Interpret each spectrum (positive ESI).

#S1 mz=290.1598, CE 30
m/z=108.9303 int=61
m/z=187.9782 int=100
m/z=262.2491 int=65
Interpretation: Ion formula probably C13H24NO6+. This scan alone may not settle the call. Much of the strong signal is not assigned to this ion. The spectrum may be mixed. RT 26.3 min.

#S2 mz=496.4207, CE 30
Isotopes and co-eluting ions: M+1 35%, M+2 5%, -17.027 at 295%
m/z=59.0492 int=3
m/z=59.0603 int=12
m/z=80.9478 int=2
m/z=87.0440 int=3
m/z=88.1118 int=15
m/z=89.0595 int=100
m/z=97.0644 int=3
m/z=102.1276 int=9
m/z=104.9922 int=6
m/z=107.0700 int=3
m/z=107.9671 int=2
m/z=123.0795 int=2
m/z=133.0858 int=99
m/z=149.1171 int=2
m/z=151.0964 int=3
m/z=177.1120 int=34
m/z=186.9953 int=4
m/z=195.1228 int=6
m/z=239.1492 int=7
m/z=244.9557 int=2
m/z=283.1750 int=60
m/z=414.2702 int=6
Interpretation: Likely formula C26H54O7 ([M+NH4]+, ion C26H58NO7+). RT 26.3 min.
Possible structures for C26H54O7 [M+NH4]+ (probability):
3,6,9,12,15,18-Hexaoxadotriacontan-1-ol, CCCCCCCCCCCCCCOCCOCCOCCOCCOCCOCCO, p=0.30
CCCCCCCCCCCCC(C)OCCOCCOCCOCCOCCOCCO (in silico), p=0.07
not listed, p=0.63
Annotated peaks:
283.1750 C12H27O7+
239.1492 C10H23O6+
195.1228 C8H19O5+

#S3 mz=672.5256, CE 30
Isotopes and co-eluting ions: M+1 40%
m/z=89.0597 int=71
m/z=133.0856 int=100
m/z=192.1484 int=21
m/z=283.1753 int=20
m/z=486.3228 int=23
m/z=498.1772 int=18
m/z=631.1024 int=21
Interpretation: Ion formula probably C34H74NO11+. RT 26.3 min.
Possible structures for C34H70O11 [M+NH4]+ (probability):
CCCCCCCCCCCCCCOCCOCCOCCOCCOCCOCCOCCOCCOCCOCCO, p=0.22
CCCCCCCCOCCOCCOCCOCCOCCOCCOCCOCCOCCOCCOCCCCCC, p=0.03
CCCCCCCOCCOCCOCCOCCOCCOCCOCCOCCOCCOCCOCCCCCCC, p=0.03
not listed, p=0.72
Annotated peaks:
283.1753 C12H27O7+
133.0856 C6H13O3+
89.0597 C4H9O2+

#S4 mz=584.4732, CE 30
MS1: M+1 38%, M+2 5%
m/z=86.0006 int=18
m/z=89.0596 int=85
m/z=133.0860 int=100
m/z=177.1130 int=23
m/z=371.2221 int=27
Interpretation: Tentatively CCCCCCCCCCCCCCOCCOCCOCCOCCOCCOCCOCCOCCO or a related isomer (C30H62O9, [M+NH4]+). Class: Organooxygen compounds. RT 26.3 min.
Possible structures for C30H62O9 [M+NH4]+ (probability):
CCCCCCCCCCCCCCOCCOCCOCCOCCOCCOCCOCCOCCO, p=0.60
not listed, p=0.40
Annotated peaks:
133.0860 C6H13O3+
89.0596 C4H9O2+

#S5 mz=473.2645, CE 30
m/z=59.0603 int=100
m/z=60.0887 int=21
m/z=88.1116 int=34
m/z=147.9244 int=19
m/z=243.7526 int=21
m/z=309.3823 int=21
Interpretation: Ranked ion formulas (unconfirmed): C26H37N2O6+ (47% of fragment height). Fragments with one fitting formula: 88.1116 C5H14N+, 59.0603 C2H7N2+. The spectrum may be mixed. RT 26.3 min.

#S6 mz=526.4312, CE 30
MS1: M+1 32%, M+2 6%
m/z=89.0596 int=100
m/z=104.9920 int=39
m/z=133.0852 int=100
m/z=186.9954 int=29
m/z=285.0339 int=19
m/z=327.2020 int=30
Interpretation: Ion formula probably C27H60NO8+. RT 26.3 min.
Possible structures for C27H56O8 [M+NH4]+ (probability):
CCCCCCCCCCCCCOCCOCCOCCOCCOCCOCCOCCO, p=0.42
not listed, p=0.58

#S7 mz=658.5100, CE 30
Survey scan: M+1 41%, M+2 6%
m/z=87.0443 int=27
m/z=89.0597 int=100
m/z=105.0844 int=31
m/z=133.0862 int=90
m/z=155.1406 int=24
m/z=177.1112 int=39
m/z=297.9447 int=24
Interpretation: Likely formula C33H68O11 ([M+NH4]+, ion C33H72NO11+). Class: Organooxygen compounds. RT 26.3 min.
Possible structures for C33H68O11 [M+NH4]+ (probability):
C13-Alcohol-10-ethoxylate, CCCCCCCCCCCCCOCCOCCOCCOCCOCCOCCOCCOCCOCCOCCO, p=0.22
CCCCCCCCCCCC(C)OCCOCCOCCOCCOCCOCCOCCOCCOCCOCCO, p=0.20
CC(C)CCCCCCCCCCOCCOCCOCCOCCOCCOCCOCCOCCOCCOCCO, p=0.05
not listed, p=0.53
Annotated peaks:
177.1112 C8H17O4+
133.0862 C6H13O3+
89.0597 C4H9O2+
87.0443 C4H7O2+

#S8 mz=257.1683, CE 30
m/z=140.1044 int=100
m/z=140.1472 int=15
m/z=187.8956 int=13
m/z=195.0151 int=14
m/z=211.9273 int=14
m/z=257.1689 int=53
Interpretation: Ion formula probably C13H25N2OS+. This scan alone may not settle the call. Much of the strong signal is not assigned to this ion. The spectrum may be mixed. RT 26.3 min.

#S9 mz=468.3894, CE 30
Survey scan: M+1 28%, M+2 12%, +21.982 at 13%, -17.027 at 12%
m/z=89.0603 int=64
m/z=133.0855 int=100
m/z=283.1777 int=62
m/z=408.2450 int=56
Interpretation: Likely formula C24H50O7 ([M+NH4]+, ion C24H54NO7+). RT 26.3 min.
Possible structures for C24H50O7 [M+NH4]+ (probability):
Hexaethylene glycol monododecyl ether, CCCCCCCCCCCCOCCOCCOCCOCCOCCOCCO, p=0.34
not listed, p=0.66

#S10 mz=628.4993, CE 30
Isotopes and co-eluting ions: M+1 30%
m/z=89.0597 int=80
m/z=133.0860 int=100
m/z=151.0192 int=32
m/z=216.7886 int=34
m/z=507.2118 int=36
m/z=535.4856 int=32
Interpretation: Ion formula probably C32H70NO10+. RT 26.3 min.
Possible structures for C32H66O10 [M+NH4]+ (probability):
CCCCCCCCCCCCCCOCCOCCOCCOCCOCCOCCOCCOCCOCCO, p=0.39
CCCCCCCCOCCOCCOCCOCCOCCOCCOCCOCCOCCOCCCCCC, p=0.03
not listed, p=0.58
Annotated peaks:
133.0860 C6H13O3+
89.0597 C4H9O2+

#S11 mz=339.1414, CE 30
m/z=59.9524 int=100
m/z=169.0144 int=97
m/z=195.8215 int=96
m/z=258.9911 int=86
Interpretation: The ion is C15H24NaO7+. This ion alone may not settle the call. Much of the strong signal is not assigned to this ion. The spectrum may be mixed. RT 26.3 min.

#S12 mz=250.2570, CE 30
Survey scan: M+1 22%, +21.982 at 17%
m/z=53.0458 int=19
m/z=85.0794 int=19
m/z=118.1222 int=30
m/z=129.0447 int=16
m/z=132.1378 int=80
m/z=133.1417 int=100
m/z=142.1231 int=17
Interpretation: No confident match or formula. RT 26.3 min.

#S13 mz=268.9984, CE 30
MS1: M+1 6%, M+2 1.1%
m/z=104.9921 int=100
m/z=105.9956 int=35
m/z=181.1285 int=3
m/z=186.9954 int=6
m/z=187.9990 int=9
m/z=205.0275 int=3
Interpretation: Reads as salt cluster ion (C6H9O6Na4+). RT 26.4 min.

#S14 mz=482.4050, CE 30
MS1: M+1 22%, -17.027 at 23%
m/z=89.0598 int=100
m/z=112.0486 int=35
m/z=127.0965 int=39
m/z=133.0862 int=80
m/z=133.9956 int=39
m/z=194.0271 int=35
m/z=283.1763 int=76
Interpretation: The ion is C25H56NO7+. This scan alone may not settle the call. RT 26.4 min.

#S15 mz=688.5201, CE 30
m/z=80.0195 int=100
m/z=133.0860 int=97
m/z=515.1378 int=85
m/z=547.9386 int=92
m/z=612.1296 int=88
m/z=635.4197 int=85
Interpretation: The ion is C34H74NO12+. This scan alone may not settle the call. Much of the strong signal is not assigned to this ion. RT 26.4 min.

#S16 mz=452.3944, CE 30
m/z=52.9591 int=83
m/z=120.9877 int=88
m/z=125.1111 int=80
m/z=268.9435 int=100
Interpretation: Ion formula probably C24H54NO6+. This scan alone may not settle the call. Much of the strong signal is not assigned to this ion. The spectrum may be mixed. RT 26.4 min.

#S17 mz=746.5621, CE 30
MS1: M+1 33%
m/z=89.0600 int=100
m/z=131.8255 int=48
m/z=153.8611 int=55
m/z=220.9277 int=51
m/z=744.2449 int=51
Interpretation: Ion formula probably C37H80NO13+. This scan alone may not settle the call. Much of the strong signal is not assigned to this ion. RT 26.4 min.

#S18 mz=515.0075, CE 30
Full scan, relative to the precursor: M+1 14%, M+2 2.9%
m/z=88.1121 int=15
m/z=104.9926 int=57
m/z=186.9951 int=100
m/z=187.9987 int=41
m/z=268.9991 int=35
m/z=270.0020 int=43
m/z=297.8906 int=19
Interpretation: Reads as salt cluster ion (C12H18O12Na7+). RT 26.4 min.

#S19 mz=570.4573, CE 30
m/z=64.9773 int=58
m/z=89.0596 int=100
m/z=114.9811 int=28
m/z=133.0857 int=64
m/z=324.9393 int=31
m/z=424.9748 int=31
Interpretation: Likely formula C29H60O9 ([M+NH4]+, ion C29H64NO9+). Class: Organooxygen compounds. This scan alone may not settle the call. The spectrum may be mixed. RT 26.4 min.
Possible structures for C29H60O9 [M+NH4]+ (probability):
CCCCCCCCCCCCCOCCOCCOCCOCCOCCOCCOCCOCCO, p=0.29
CC(C)CCCCCCCCCCOCCOCCOCCOCCOCCOCCOCCOCCO, p=0.04
CCCCCCCCCCCCOCC(C)OCCOCCOCCOCCOCCOCCOCCO, p=0.03
not listed, p=0.64
Annotated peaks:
133.0857 C6H13O3+
89.0596 C4H9O2+

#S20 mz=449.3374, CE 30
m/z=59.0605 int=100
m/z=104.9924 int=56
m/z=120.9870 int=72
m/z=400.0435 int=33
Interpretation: Ion formula probably C26H45N2O4+. This scan alone may not settle the call. The spectrum may be mixed. RT 26.4 min.
Annotated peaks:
59.0605 C2H7N2+

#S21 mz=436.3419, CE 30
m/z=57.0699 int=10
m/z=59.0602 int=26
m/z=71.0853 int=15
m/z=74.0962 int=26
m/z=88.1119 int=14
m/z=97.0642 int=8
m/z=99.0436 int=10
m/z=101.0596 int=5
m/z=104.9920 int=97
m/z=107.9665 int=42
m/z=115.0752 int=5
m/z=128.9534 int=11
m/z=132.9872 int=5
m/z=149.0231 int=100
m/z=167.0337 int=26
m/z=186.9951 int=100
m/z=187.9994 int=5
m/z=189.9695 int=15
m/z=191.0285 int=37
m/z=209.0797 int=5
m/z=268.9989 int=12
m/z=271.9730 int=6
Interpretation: Ion formula probably C26H46NO4+. Much of the strong signal is not assigned to this ion. The spectrum may be mixed. RT 26.4 min.

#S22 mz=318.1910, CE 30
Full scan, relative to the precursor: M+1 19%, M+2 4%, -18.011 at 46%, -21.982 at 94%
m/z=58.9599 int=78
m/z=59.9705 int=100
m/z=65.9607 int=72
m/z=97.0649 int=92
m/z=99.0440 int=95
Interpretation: Ion formula probably C15H28NO6+. This scan alone may not settle the call. Much of the strong signal is not assigned to this ion. RT 26.4 min.

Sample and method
Source: Caenorhabditis elegans
Acquired on: Thermo Orbitrap ID-X Tribrid
This injection: method: positive mode lipidomics, C18; genotype: osm-8(dr170) mutant; time: day 1 adult; material: whole worms (day 1 adults); medium: NGM plates with OP50, 51 mM NaCl; chromatography: Reversed phase; Thermo Accucore Vanquish C18+ UHPLC (100 x 2.1mm, 1.5um)
Title: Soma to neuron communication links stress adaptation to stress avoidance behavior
